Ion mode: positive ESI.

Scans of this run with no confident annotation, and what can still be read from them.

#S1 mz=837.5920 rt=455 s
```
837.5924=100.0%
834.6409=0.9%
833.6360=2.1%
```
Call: Ion formula probably C42H86NaO14+. Another ion of the same compound would help confirm this.

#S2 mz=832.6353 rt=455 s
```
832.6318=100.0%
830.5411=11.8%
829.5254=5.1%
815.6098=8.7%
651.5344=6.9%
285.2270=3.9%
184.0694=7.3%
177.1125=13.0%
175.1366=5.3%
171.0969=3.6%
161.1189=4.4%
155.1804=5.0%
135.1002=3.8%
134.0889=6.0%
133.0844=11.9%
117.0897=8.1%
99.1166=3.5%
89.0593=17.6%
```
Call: Mass differences fit NH3 to 815.6098. Small ions: 99.1166 C7H15+, 89.0593 C4H9O2+. Commonly read as 89.0593 (polyethylene glycol unit), though other structures fit.

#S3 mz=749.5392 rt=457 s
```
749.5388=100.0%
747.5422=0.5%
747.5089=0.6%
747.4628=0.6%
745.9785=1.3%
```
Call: Ion formula probably C38H78NaO12+. Another ion of the same compound would help confirm this.

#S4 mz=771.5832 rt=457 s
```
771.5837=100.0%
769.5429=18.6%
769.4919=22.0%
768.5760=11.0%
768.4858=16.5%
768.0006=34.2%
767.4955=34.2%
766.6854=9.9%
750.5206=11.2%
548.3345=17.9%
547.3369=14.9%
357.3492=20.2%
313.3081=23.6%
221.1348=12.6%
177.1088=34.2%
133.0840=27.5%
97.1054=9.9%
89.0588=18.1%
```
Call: Ion formula probably C40H83O13+.

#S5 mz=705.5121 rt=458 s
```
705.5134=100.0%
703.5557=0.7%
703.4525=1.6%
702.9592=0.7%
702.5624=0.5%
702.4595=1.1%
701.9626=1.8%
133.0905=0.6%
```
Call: Ion formula probably C36H74NaO11+. Another ion of the same compound would help confirm this.

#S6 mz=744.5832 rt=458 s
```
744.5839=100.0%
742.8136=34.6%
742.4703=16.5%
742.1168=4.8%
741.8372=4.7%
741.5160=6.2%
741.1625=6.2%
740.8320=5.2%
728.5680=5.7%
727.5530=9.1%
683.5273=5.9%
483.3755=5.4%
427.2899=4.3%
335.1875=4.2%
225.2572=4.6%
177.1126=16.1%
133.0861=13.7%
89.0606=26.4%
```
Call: Ion formula probably C38H82NO12+.

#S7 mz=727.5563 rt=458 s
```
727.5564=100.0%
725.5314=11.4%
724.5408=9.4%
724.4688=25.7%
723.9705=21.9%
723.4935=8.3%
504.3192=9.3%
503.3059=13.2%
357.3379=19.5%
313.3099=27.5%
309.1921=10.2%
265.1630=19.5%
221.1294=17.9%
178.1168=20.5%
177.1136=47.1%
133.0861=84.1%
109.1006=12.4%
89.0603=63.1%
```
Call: C38H79O12+; most likely C38H78O12 as [M+H]+. No structure assigned. This scan alone may not settle the call.
Structure candidates for C38H78O12 [M+H]+, most likely first: CCCCCCCCCCCCCCCCOCCOCCOCCOCCOCCOCCOCCOCCOCCOCCOCCO: 0.24; not listed: 0.76
Peaks: 727.5564: precursor; 503.3059: C22H47O12+; 313.3099: C20H41O2+; 265.1630: C12H25O6+; 109.1006: C8H13+; 89.0603: C4H9O2+

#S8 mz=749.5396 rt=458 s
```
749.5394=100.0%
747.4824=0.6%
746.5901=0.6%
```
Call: Ion formula probably C38H78NaO12+. Another ion of the same compound would help confirm this.

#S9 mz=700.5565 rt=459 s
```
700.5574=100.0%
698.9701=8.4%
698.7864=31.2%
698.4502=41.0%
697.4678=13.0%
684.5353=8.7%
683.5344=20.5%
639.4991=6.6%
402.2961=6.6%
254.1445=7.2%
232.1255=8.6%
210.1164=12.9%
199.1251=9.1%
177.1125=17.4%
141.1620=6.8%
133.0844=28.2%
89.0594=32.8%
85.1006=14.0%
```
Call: Ion formula probably C36H78NO11+. This scan alone may not settle the call.

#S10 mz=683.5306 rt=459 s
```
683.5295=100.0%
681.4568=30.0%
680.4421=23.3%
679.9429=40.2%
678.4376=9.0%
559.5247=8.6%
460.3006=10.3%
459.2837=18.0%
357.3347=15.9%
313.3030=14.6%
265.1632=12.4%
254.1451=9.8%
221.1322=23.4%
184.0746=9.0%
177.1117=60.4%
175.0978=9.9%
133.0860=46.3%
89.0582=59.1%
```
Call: Ion formula probably C36H75O11+. This scan alone may not settle the call.

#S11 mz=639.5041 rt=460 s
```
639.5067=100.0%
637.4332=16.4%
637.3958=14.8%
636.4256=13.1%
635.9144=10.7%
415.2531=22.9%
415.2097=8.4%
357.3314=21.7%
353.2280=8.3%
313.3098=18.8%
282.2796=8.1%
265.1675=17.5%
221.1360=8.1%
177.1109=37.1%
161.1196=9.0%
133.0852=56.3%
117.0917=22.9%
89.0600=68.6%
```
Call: Ion formula probably C34H71O10+. This scan alone may not settle the call.
Structure candidates for C34H70O10 [M+H]+, most likely first: CCCCCCCCCCCCCCCCOCCOCCOCCOCCOCCOCCOCCOCCOCCO: 0.15; CC(C)(C)OCCCCCCCCCCCCCCOCCOCCOCCOCCOCCOCCOCCOCCO: 0.04; not listed: 0.81
Peaks: 639.5067: precursor; 415.2531: C18H39O10+; 313.3098: C20H41O2+; 117.0917: C6H13O2+

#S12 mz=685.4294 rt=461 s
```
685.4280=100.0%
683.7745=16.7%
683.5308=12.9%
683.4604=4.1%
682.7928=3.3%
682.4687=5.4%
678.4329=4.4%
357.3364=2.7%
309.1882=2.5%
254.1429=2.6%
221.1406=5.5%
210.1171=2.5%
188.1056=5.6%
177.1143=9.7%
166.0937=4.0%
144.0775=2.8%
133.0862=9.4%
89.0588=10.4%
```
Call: Small ions: 89.0588 C4H9O2+. Commonly read as 89.0588 (polyethylene glycol unit), though other structures fit.

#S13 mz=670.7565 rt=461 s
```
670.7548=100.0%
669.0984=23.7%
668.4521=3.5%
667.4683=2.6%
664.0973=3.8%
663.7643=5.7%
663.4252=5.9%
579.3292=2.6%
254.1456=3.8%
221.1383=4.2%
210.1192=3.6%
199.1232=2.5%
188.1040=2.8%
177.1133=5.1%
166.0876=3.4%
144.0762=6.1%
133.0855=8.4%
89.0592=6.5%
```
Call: Small ions: 144.0762 C5H10N3O2+, 89.0592 C4H9O2+. Commonly read as 89.0592 (polyethylene glycol unit), though other structures fit.

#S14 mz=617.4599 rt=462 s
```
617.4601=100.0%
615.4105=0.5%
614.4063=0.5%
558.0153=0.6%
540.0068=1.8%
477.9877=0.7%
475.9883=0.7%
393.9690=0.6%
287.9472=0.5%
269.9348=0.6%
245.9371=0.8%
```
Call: Ion formula probably C32H66NaO9+. Another ion of the same compound would help confirm this.

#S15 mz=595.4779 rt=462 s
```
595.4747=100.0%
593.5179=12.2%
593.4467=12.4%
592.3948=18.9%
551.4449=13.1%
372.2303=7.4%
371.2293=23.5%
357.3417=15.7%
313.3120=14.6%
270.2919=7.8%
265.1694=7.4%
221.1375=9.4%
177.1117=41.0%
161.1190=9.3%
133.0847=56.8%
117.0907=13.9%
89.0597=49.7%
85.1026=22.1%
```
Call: Ion formula probably C32H67O9+. This scan alone may not settle the call.

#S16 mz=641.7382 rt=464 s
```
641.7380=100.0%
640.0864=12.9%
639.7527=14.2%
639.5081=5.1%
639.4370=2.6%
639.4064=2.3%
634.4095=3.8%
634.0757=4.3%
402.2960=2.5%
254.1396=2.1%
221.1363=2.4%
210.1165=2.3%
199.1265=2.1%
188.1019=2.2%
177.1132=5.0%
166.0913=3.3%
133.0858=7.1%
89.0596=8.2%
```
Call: Small ions: 89.0596 C4H9O2+. Commonly read as 89.0596 (polyethylene glycol unit), though other structures fit.

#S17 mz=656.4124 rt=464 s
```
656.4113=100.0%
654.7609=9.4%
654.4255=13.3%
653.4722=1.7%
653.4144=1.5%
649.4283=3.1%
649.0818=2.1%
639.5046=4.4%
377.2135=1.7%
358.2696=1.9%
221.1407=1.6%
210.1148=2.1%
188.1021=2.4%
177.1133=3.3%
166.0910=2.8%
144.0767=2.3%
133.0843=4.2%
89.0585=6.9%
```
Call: Small ions: 144.0767 C5H10N3O2+.

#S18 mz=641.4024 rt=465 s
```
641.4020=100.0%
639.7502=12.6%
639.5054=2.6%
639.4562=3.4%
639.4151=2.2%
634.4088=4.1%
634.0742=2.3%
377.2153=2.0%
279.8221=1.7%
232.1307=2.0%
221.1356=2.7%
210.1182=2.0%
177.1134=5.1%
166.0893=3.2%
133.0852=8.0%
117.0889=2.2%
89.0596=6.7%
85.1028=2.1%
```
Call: Ion formula probably C36H58NaO8+. This scan alone may not settle the call.

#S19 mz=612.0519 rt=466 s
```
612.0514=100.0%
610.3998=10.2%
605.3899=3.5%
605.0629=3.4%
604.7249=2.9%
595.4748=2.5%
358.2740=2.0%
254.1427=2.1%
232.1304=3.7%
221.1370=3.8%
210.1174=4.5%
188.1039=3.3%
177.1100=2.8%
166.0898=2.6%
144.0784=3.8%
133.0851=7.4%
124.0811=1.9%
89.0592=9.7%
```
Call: Small ions: 89.0592 C4H9O2+. Commonly read as 89.0592 (polyethylene glycol unit), though other structures fit.

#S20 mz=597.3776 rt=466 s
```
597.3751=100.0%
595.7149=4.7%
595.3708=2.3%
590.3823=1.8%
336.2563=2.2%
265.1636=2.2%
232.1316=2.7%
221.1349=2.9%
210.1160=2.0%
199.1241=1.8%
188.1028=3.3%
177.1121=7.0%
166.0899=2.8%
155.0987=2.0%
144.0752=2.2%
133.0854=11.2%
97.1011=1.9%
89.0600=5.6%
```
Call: Small ions: 97.1011 C7H13+, 89.0600 C4H9O2+. Commonly read as 89.0600 (polyethylene glycol unit), though other structures fit.

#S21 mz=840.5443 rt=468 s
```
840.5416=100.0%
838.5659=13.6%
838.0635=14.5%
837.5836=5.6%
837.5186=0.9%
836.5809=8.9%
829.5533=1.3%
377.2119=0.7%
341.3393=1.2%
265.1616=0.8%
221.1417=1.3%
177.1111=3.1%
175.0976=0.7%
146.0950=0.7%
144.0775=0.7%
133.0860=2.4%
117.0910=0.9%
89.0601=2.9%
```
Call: Small ions: 117.0910 C6H13O2+, 89.0601 C4H9O2+. Commonly read as 89.0601 (polyethylene glycol unit), though other structures fit.

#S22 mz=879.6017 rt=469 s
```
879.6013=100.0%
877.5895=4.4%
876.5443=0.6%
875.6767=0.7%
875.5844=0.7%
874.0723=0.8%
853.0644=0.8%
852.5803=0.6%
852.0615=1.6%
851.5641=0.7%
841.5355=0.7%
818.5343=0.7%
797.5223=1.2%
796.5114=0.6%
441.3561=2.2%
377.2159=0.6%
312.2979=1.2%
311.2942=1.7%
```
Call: Ion formula probably C44H88NaO15+. Another ion of the same compound would help confirm this.

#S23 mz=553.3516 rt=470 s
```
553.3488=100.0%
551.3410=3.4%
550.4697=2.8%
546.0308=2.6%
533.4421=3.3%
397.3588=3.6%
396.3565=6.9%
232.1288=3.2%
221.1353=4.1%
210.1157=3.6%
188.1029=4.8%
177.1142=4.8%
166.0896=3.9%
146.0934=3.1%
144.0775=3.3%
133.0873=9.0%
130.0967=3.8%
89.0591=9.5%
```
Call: Ion formula probably C32H50NaO6+. This scan alone may not settle the call.

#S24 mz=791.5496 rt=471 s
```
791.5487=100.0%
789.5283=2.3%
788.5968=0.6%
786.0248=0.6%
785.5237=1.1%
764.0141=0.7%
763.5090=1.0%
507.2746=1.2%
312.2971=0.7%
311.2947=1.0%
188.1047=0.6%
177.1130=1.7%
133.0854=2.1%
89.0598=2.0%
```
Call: Ion formula probably C40H80NaO13+.

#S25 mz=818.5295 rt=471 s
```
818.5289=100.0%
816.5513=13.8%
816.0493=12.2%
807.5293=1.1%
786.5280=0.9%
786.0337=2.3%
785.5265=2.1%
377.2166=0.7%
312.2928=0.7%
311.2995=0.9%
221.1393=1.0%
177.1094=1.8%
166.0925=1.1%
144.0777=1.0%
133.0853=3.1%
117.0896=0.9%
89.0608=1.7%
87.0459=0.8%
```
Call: Ion formula probably C46H77NO9P+. This scan alone may not settle the call.
